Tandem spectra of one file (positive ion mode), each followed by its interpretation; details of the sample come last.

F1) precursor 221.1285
Dominant (50-100%): [203.1179 [C12H15N2O+] / 221.1290 [C12H17N2O2+ (precursor)]]
Minor (0-10%): [219.2703 / 175.1233 [C11H15N2+] / 203.0820 / 91.0576 / 73.0474 / 146.0841 / 188.0952 / 147.0802 [C10H11O+] / 175.0751 [C11H11O2+] / 203.1401 / 105.0699 / 133.0648 / 107.0857 / 119.0856 / 161.0602 / 197.9911 / 161.0953 / 176.9490 / 133.1008]
Ion C12H17N2O2+, likely [M+H]+ of C12H16N2O2; structure open. Elutes at 2.0 min.

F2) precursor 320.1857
Dominant (50-100%): [320.1858 [C18H26NO4+ (precursor)]]
Minor (0-10%): [74.0970 [C4H12N+] / 178.0869 [C10H12NO2+] / 130.0865 [C6H12NO2+] / 87.0446 [C4H7O2+] / 88.0762 [C4H10NO+] / 302.1438 / 135.0445 [C8H7O2+] / 167.0695 / 274.1123 / 303.3350 / 246.1125 [C14H16NO3+] / 302.1056 / 74.0605 [C3H8NO+] / 275.1395 / 80.8775 / 93.1279 / 69.0341 [C4H5O+] / 123.1204]
Ion C18H26NO4+, likely [M+H]+ of C18H25NO4; structure open. Elutes at 2.0 min.

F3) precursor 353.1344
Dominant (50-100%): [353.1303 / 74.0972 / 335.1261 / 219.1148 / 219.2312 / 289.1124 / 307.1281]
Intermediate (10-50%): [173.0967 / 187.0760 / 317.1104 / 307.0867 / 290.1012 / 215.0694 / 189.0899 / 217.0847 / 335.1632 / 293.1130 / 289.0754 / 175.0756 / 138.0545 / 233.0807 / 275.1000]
Best ion formula, uncertain: C16H21N2O7+. Elutes at 2.0 min.

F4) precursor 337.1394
Dominant (50-100%): [337.1385 [C16H21N2O6+ (precursor)]]
Intermediate (10-50%): [319.1277 / 74.0970 [C4H12N+] / 291.1319 / 319.0899 / 273.1198 / 301.1152 / 175.0757 [C11H11O2+] / 161.0599 [C10H9O2+] / 159.0805 [C11H11O+] / 273.0806 / 319.1660 / 157.1012 [C12H13+] / 173.0964 [C12H13O+] / 231.1024 [C14H15O3+] / 203.0707 [C12H11O3+] / 227.1078 [C15H15O2+] / 291.0936 / 124.0757 [C7H10NO+] / 110.0605 [C6H8NO+] / 147.0808 [C10H11O+]]
Minor (0-10%): [199.0753 [C13H11O2+]]
Best ion formula, uncertain: C16H21N2O6+. Elutes at 2.0 min.

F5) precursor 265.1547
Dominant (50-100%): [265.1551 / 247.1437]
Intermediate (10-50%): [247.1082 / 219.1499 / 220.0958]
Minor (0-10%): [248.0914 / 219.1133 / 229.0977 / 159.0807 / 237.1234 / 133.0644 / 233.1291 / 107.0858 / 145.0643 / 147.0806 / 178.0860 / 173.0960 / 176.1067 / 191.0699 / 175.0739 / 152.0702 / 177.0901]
Composition C14H21N2O3+; not identified further. Elutes at 2.0 min.

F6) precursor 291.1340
Dominant (50-100%): [291.1344 [C15H19N2O4+ (precursor)]]
Minor (0-10%): [245.1272 / 273.1228 / 246.1121 / 228.1018 [C14H14NO2+] / 199.0760 [C13H11O2+] / 173.0960 [C12H13O+] / 136.0761 [C8H10NO+] / 145.1015 [C11H13+] / 273.0864 / 273.1584 / 263.1383 / 157.1009 [C12H13+] / 131.0856 [C10H11+] / 200.1075 [C13H14NO+] / 171.0816 [C12H11O+] / 74.0968 [C4H12N+] / 231.1132 [C13H15N2O2+] / 155.0852 [C12H11+] / 217.0859 [C13H13O3+] / 105.0699 [C8H9+] / 173.0591]
Composition C15H19N2O4+; not identified further. Elutes at 2.0 min.

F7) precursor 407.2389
Dominant (50-100%): [74.0971 [C4H12N+]]
Intermediate (10-50%): [202.1069 / 111.0443 [C6H7O2+] / 128.0709 [C6H10NO2+] / 86.0604 [C4H8NO+]]
Minor (0-10%): [57.0706 [C4H9+] / 125.0598 [C7H9O2+] / 389.1311 / 184.0959 / 221.0688 / 142.0863 [C7H12NO2+] / 83.0497 [C5H7O+] / 143.0705 [C7H11O3+] / 152.0706 / 269.0807 / 244.1921 / 303.3284 / 92.8615 / 211.1097 / 124.0759 / 343.0831 / 230.0375]
Best ion formula, uncertain: C18H35N2O8+. Another ion of the same compound would help confirm this. Elutes at 2.0 min.

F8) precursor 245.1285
Dominant (50-100%): [245.1283 [C14H17N2O2+ (precursor)]]
Intermediate (10-50%): [227.0819]
Minor (0-10%): [86.0968 [C5H12N+] / 143.0853 [C11H11+] / 199.0753 [C13H11O2+] / 171.0813 [C12H11O+] / 129.0696 [C10H9+] / 74.0969 [C4H12N+] / 155.0856 [C12H11+] / 145.1018 [C11H13+] / 158.0972 [C11H12N+] / 185.0945 / 203.0837 / 55.9569 / 232.9604 / 81.0630 / 111.0440 [C6H7O2+] / 209.0708 / 88.1092]
Ion C14H17N2O2+, likely [M+H]+ of C14H16N2O2; structure open. Elutes at 2.0 min.

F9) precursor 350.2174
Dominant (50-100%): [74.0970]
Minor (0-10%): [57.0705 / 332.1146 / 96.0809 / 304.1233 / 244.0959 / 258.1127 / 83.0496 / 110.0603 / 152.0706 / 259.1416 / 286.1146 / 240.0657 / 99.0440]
Tentative formulas, best first: C16H32NO7+ 0.75. Small ions: 74.0970 C4H12N+. Elutes at 2.1 min.

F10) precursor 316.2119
Dominant (50-100%): [102.0917 [C5H12NO+]]
Intermediate (10-50%): [123.1168 [C9H15+] / 74.0970 [C4H12N+]]
Minor (0-10%): [81.0703 [C6H9+] / 62.0607 [C2H8NO+] / 128.1069 [C7H14NO+] / 84.0813 [C5H10N+] / 115.0396 [C5H7O3+] / 219.9062 / 252.0863 / 57.0705 / 123.0808 / 82.0659 / 303.6704 / 271.7381 / 119.0848 / 60.0452 / 68.9854 / 102.8770 / 84.0452]
Ion C16H30NO5+, likely [M+H]+ of C16H29NO5; structure open. Elutes at 2.1 min.
Chance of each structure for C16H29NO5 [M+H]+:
  COC(=O)CCC(=O)OCCN1C(C)(C)CC(O)CC1(C)C, p=11%
  CC1(C)CC(OC(=O)CCCC(=O)O)CC(C)(C)N1CCO (in silico), p=3%
  COC(=O)CCC(=O)OC1CC(C)(C)N(CCO)C(C)(C)C1 (in silico), p=3%
  something else, p=83%

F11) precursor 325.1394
Dominant (50-100%): [325.1393 [C15H21N2O6+ (precursor)] / 307.1292 [C15H19N2O5+]]
Intermediate (10-50%): [74.0972 [C4H12N+] / 279.1336 / 219.2437 / 308.1127 / 218.1175 [C13H16NO2+] / 262.1075 [C14H16NO4+] / 147.0808 [C10H11O+] / 215.0713 [C13H11O3+] / 261.0777 / 192.1028 [C11H14NO2+] / 175.0755 [C11H11O2+] / 173.0964 [C12H13O+] / 307.0912 / 233.0814 [C13H13O4+] / 187.1116 [C13H15O+] / 124.0762 [C7H10NO+] / 261.1207 / 219.2182 / 289.1161 / 145.1012 [C11H13+]]
Best ion formula, uncertain: C15H21N2O6+. This scan alone may not settle the call. Elutes at 2.1 min.

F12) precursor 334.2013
Dominant (50-100%): [334.2017 [C19H28NO4+ (precursor)]]
Intermediate (10-50%): [74.0970 [C4H12N+]]
Minor (0-10%): [316.1562 / 58.0658 [C3H8N+] / 288.1251 / 316.1188 / 124.1120 [C8H14N+] / 147.0798 / 309.8768 / 149.0605 [C9H9O2+] / 273.1223 / 163.0756 [C10H11O2+] / 55.0186 [C3H3O+] / 226.1218 / 57.9257 / 164.7967 / 97.9025]
Ion C19H28NO4+, likely [M+H]+ of C19H27NO4; structure open. Elutes at 2.1 min.

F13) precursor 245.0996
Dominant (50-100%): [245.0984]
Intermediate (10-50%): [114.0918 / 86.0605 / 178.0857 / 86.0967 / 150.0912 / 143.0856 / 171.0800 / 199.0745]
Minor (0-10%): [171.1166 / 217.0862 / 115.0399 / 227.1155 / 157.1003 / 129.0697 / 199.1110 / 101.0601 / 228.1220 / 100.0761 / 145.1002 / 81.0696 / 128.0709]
Small ions: 143.0856 C11H11+, 128.0709 C6H10NO2+, 114.0918 C6H12NO+, 101.0601 C5H9O2+, 100.0761 C5H10NO+, 86.0967 C5H12N+, 86.0605 C4H8NO+. Possible markers: 86.0967 (leucine or isoleucine immonium). Elutes at 2.1 min.

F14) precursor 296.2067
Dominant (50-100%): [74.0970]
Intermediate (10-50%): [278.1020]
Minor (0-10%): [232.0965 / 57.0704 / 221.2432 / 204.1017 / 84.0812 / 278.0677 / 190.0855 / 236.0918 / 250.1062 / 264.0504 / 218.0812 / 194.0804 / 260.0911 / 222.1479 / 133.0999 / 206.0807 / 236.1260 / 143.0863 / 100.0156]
Tentative formulas, best first: C13H30NO6+ 0.30. Small ions: 84.0812 C5H10N+, 74.0970 C4H12N+, 57.0704 C4H9+. Elutes at 2.1 min.

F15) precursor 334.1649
Dominant (50-100%): [334.1645 [C18H24NO5+ (precursor)]]
Intermediate (10-50%): [74.0969 [C4H12N+] / 219.9893]
Minor (0-10%): [316.1576 / 288.1249 [C16H18NO4+] / 148.0770 [C9H10NO+] / 152.0707 [C8H10NO2+] / 110.0976 [C7H12N+] / 57.0706 [C4H9+] / 270.1102 / 242.0801 / 187.0750 [C12H11O2+]]
Best ion formula, uncertain: C18H24NO5+. Elutes at 2.1 min.
Chance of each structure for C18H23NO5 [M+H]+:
  CCN(CC)Cc1c(O)ccc2c(C)c(CC(=O)OC)c(=O)oc12, p=14%
  CCOC(=O)c1c(C)oc2ccc(OCC(=O)N(CC)CC)cc12, p=4%
  something else, p=82%

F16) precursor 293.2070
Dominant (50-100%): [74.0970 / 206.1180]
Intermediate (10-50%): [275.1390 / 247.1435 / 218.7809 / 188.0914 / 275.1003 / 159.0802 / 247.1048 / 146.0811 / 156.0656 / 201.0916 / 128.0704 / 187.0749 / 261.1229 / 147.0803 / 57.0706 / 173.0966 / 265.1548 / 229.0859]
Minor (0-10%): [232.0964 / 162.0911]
Small ions: 74.0970 C4H12N+. Elutes at 2.1 min.

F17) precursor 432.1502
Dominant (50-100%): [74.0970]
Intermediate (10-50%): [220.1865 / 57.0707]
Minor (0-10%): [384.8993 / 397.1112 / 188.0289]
Tentative formulas, best first: C18H26NO11+ 0.25. Small ions: 74.0970 C4H12N+. Elutes at 2.2 min.

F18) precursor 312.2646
Dominant (50-100%): [312.2642 [C17H34N3O2+ (precursor)]]
Intermediate (10-50%): [168.1745 [C11H22N+] / 100.1125 [C6H14N+] / 74.0971 [C4H12N+]]
Minor (0-10%): [248.0914 / 294.0976 / 227.1755 [C12H23N2O2+] / 266.1041 / 244.2025 [C12H26N3O2+] / 209.1648 [C12H21N2O+] / 83.0859 [C6H11+] / 185.2011 [C11H25N2+] / 128.0702 [C6H10NO2+] / 177.0909 / 100.0758 [C5H10NO+] / 111.0442 [C6H7O2+] / 98.0968 [C6H12N+] / 220.0975 / 295.2386 [C17H31N2O2+] / 294.1318 / 230.0811 / 222.1121]
Best ion formula, uncertain: C17H34N3O2+. Elutes at 2.2 min.

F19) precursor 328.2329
Dominant (50-100%): [89.0602 [C4H9O2+] / 74.0971 / 133.0860 [C6H13O3+]]
Intermediate (10-50%): [283.1767 [C12H27O7+] / 177.1129 [C8H17O4+] / 310.1305 / 282.0987 / 310.0902]
Minor (0-10%): [303.3381 / 124.0757 / 222.0761 / 264.0860 / 194.0824 / 250.0712 / 293.1048 / 119.0860 [C9H11+] / 164.0706 / 110.0603 / 296.1533 / 236.0915 / 246.0759 / 190.0851]
Best ion formula, uncertain: C14H34NO7+. Elutes at 2.2 min.

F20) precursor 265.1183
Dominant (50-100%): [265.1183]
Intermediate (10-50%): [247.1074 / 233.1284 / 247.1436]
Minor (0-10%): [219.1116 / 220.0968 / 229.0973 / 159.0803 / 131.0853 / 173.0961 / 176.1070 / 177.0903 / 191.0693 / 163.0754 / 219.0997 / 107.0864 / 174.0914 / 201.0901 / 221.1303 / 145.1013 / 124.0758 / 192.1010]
Composition C13H17N2O4+; not identified further. Elutes at 2.2 min.

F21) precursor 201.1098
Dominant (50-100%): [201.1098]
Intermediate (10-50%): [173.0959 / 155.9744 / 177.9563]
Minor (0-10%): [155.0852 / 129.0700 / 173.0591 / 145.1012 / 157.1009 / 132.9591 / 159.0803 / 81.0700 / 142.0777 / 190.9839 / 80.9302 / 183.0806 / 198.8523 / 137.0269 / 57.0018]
Composition C8H18NaO4+; not identified further. Another ion of the same compound would help confirm this. Elutes at 2.2 min.

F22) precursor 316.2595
Dominant (50-100%): [226.1438 / 74.0970 [C4H12N+]]
Intermediate (10-50%): [198.1487 [C11H20NO2+] / 98.0968 [C6H12N+] / 243.1702 [C12H23N2O3+] / 116.1072 [C6H14NO+]]
Minor (0-10%): [128.0704 [C6H10NO2+] / 57.0705 [C4H9+] / 99.0808 [C6H11O+] / 81.0704 [C6H9+] / 100.0758 / 111.0445 / 298.0931 / 214.9206 / 225.1592 / 114.0918]
Best ion formula, uncertain: C16H34N3O3+. Another ion of the same compound would help confirm this. Elutes at 2.3 min.

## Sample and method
Source given for the study: environmental samples
MS platform: Q Exactive
Setting: CTD cast seawater
Method: LC-MS/MS positive mode, Q Exactive
Material: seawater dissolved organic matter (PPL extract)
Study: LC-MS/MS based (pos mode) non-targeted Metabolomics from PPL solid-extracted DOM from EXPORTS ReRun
